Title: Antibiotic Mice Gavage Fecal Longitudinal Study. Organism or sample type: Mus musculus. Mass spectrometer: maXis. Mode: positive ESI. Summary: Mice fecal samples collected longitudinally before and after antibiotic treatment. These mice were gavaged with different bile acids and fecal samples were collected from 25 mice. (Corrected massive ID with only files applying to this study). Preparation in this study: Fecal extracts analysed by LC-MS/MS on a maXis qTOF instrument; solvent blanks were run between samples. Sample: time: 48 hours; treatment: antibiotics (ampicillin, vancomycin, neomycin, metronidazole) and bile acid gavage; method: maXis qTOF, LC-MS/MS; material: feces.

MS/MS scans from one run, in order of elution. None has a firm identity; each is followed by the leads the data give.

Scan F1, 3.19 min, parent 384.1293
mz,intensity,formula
116.0585,8,
146.0589,100,C9H8NO+
147.0427,9,
162.0548,74,C9H8NO2+
163.0583,12,
174.0492,10,
179.0635,8,
192.0638,11,
193.0647,11,C14H9O+
323.0617,8,
Result: Ion formula probably C17H22NO9+. A better scan would help confirm this. Confidence 0.68.

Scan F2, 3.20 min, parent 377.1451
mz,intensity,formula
120.0808,7,C8H10N+
172.0871,34,C10H10N3+
187.0376,12,C9H5N3O2+•
189.1067,7,
192.0625,8,
198.0622,6,
200.0802,16,
216.0781,26,C13H12O3+•
243.0871,100,C12H11N4O2+
244.0925,14,
Result: Tentatively Riboflavin, Cc1cc2nc3c(=O)[nH]c(=O)nc-3n(CC(O)C(O)C(O)CO)c2cc1C (C17H20N4O6, [M+H]+). Likely class: Pteridines and derivatives. Confidence 0.56.
Structure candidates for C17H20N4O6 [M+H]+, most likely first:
Riboflavin, Cc1cc2nc3c(=O)[nH]c(=O)nc-3n(CC(O)C(O)C(O)CO)c2cc1C 0.56
Cc1ccc2c(nc3c(=O)[nH]c(=O)nc-3n2CC(O)C(O)C(O)CO)c1C 0.06
not listed 0.38

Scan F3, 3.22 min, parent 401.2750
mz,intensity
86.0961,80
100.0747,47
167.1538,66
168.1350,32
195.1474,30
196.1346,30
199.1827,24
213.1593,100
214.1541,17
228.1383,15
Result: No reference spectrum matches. Formula: undetermined. By mass alone: 167.1538 C10H19N2+, 86.0961 C5H12N+.

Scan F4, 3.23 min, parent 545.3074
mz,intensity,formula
116.0693,10,
123.0550,8,C6H7N2O+
126.0569,8,
195.1107,21,
208.1454,12,C13H20O2+•
213.1233,100,C10H17N2O3+
214.1233,10,
236.1372,9,
310.1755,76,C15H24N3O4+
311.1752,12,C19H23N2O2+
Result: Likely formula C27H40N6O6 ([M+H]+, ion C27H41N6O6+). Confidence 0.76.

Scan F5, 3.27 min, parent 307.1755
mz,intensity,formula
89.0407,9,
104.0509,8,
117.0321,24,
123.1158,8,C9H15+
145.0285,96,C9H5O2+
146.0311,18,
149.0609,25,
177.0535,100,C10H9O3+
178.0566,12,
188.0669,8,
Result: Tentatively Feruloyl agmatine, COc1cc(C=CC(=O)NCCCCNC(=N)N)ccc1O (C15H22N4O3, [M+H]+). Likely class: Cinnamic acids and derivatives. Confidence 0.51.
Structure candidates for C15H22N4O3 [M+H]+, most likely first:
Feruloyl agmatine, COc1cc(C=CC(=O)NCCCCNC(=N)N)ccc1O 0.51
not listed 0.49

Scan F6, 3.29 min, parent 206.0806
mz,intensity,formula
91.0527,13,
103.0508,6,
115.0548,25,C9H7+
117.0573,15,C8H7N+•
118.0642,36,C8H8N+ (*c1c[nH]c2ccccc12)
130.0648,100,C9H8N+ indolylmethyl (quinolinium)
131.0709,15,
133.0969,7,
142.0695,11,
143.0703,17,
Result: Likely Indolelactic acid, O=C(O)C(O)Cc1c[nH]c2ccccc12 (C11H11NO3, [M+H]+). Likely class: Indoles and derivatives. A better scan would help confirm this. Confidence 0.84.
Structure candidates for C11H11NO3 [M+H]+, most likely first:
Indolelactic acid, O=C(O)C(O)Cc1c[nH]c2ccccc12 0.84
not listed 0.16

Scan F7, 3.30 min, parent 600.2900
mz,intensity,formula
147.0428,100,
204.1003,26,
205.1086,17,C12H15NO2+•
213.1230,22,C10H17N2O3+
218.1189,9,
292.1973,10,
366.1560,10,
437.2209,9,C29H29N2O2+
438.2416,14,C30H32NO2+
454.2588,24,C27H36NO5+
Result: Likely formula C31H41N3O9 ([M+H]+, ion C31H42N3O9+). Confidence 0.82.

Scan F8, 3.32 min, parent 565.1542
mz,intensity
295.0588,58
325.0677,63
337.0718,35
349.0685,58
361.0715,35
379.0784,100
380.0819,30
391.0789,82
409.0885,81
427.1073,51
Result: Composition C26H29O14+; not identified further. A better scan would help confirm this. Much of the strong signal is not assigned to this ion.

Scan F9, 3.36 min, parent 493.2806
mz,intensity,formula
98.0966,10,C6H12N+
112.1109,13,C7H14N+
119.0482,16,C8H7O+
155.1168,36,C8H15N2O+
214.1904,9,C11H24N3O+
229.2013,25,C11H25N4O+
251.0681,38,C14H9N3O2+•
265.0856,100,C17H13O3+
266.0883,17,
493.2797,43,C28H37N4O4+ (precursor)
Result: Tentatively O=C1C2c3cc(ccc3OC2c2ccc(O)cc2)C2CC(O)=NCCCN1CCCCNCCCN2 or a related isomer (C28H36N4O4, [M+H]+). Confidence 0.51.
Structure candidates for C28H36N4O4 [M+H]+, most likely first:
O=C1C2c3cc(ccc3OC2c2ccc(O)cc2)C2CC(O)=NCCCN1CCCCNCCCN2 0.35
O=C1CC2NCCCNCCCCN(CCCN1)C(=O)C=Cc1ccc(O)c(c1)Oc1ccc2cc1 0.12
O=C1CC2NCCCNCCCCN(CCCN1)C(=O)C1c3c(cccc32)OC1c1ccc(O)cc1 0.11
O=C1CC2NCCCCNCCCN(CCCN1)C(=O)C1c3cc2ccc3OC1c1ccc(O)cc1 0.06
not listed 0.36

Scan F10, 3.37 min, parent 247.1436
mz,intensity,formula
84.0810,32,C5H10N+
91.0546,18,C7H7+
107.0492,15,C7H7O+
112.1122,56,C7H14N+
119.0485,42,C8H7O+
120.0570,29,C8H8O+•
145.0252,18,
146.0365,46,C9H6O2+•
155.1161,100,
225.0912,61,
Result: Ion formula probably C14H19N2O2+. Confidence 0.59.

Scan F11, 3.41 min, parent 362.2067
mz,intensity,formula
86.0963,5,C5H12N+
91.0572,5,
100.0744,15,
103.0553,7,
116.0715,14,
120.0813,100,C8H10N+
121.0825,8,
201.1399,17,
202.1242,11,
247.1389,11,
Result: Likely formula C19H27N3O4 ([M+H]+, ion C19H28N3O4+). A better scan would help confirm this. Confidence 0.70.
Structure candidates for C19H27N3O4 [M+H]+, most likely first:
Phe-Val-Pro, CC(C)C(NC(=O)C(N)Cc1ccccc1)C(=O)N1CCCC1C(=O)O 0.19
Val-Phe-Pro, CC(C)C(N)C(=O)NC(Cc1ccccc1)C(=O)N1CCCC1C(=O)O 0.10
not listed 0.71

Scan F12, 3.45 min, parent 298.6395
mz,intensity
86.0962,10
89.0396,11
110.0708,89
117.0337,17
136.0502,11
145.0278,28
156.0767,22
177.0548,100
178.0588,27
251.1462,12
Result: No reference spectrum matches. Formula: undetermined. By mass alone: 86.0962 C5H12N+.

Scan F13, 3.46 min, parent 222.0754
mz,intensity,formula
89.0375,28,C7H5+
106.0682,10,
107.0507,14,
116.0493,63,C8H6N+
129.0445,11,
134.0596,50,C8H8NO+
144.0439,100,C9H6NO+
148.0399,23,C8H6NO2+
162.0551,97,C9H8NO2+
163.0583,12,
Result: Ion formula probably C11H12NO4+. A better scan would help confirm this. Confidence 0.78.

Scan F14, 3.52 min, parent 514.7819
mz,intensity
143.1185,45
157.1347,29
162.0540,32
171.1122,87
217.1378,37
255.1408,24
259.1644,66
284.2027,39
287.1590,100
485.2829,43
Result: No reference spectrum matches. Formula: undetermined.

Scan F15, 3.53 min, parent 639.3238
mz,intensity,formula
116.0707,45,C5H10NO2+
263.1374,99,
264.1401,25,
265.1530,68,
279.1316,23,
293.1489,41,C15H21N2O4+
295.1635,100,C15H23N2O4+
313.1752,38,C15H25N2O5+
323.1612,52,C19H21N3O2+•
440.2145,34,C21H32N2O8+•
Result: Ion formula probably C30H47N4O11+. Confidence 0.64.
Structure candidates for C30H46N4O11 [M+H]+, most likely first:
CC(C)CC(NC(=O)C(NCC(=O)C(O)C(O)C(O)CO)C(C)O)C(=O)NC(Cc1ccccc1)C(=O)N1CCCC1C(=O)O (in silico) 0.14
not listed 0.86
